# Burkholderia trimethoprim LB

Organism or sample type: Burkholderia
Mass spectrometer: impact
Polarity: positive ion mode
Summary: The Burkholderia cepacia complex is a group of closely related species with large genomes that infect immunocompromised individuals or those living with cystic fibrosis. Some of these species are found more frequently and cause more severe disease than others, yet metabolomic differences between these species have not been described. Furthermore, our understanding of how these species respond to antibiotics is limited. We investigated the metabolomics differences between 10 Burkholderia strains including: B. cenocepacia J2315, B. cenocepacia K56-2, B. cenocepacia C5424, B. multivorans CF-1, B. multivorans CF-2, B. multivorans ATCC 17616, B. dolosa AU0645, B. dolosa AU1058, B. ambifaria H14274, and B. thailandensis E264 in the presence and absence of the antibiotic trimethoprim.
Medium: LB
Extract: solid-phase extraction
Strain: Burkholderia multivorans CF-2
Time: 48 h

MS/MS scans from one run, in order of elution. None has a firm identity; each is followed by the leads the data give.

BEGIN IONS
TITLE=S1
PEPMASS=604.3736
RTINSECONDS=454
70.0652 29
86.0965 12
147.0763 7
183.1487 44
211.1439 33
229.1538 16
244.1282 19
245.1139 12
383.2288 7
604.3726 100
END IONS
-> By mass alone: 147.0763 C5H11N2O3+, 86.0965 C5H12N+, 70.0652 C4H8N+. Possible markers: 86.0965 (leucine or isoleucine immonium), 70.0652 (proline immonium).

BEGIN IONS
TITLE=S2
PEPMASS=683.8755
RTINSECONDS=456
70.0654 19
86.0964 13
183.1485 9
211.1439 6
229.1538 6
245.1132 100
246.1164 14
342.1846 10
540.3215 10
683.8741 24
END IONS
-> By mass alone: 86.0964 C5H12N+, 70.0654 C4H8N+. Possible markers: 70.0654 (proline immonium).

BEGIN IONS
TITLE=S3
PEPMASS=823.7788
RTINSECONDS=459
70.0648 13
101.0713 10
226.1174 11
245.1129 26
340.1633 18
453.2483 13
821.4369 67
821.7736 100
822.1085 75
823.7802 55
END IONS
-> By mass alone: 101.0713 C4H9N2O+, 70.0648 C4H8N+.

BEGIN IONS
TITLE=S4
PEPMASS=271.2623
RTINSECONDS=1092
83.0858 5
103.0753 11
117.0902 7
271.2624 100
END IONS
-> Tentatively Methyl hexadecanoate, CCCCCCCCCCCCCCCC(=O)OC or a related isomer (C17H34O2, [M+H]+).
Peak assignments: m/z 83.0858 C6H11+; m/z 103.0753 C5H11O2+; m/z 117.0902 C6H13O2+; m/z 271.2624 C17H35O2+ precursor
Ranked candidates for C17H34O2 [M+H]+: Methyl hexadecanoate, CCCCCCCCCCCCCCCC(=O)OC, p=0.41; Ethyl pentadecanoate, CCCCCCCCCCCCCCC(=O)OCC, p=0.05; undecyl hexanoate, CCCCCCCCCCCOC(=O)CCCCC, p=0.05; something else, p=0.49

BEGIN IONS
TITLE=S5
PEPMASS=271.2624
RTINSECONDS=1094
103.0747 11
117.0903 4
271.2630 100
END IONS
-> C17H35O2+; most likely C17H34O2 as [M+H]+. No structure assigned. A better scan would help confirm this.
Peak assignments: m/z 103.0747 C5H11O2+; m/z 117.0903 C6H13O2+; m/z 271.2630 C17H35O2+ precursor
Ranked candidates for C17H34O2 [M+H]+: Methyl hexadecanoate, CCCCCCCCCCCCCCCC(=O)OC, p=0.37; Ethyl pentadecanoate, CCCCCCCCCCCCCCC(=O)OCC, p=0.05; undecyl hexanoate, CCCCCCCCCCCOC(=O)CCCCC, p=0.05; something else, p=0.53
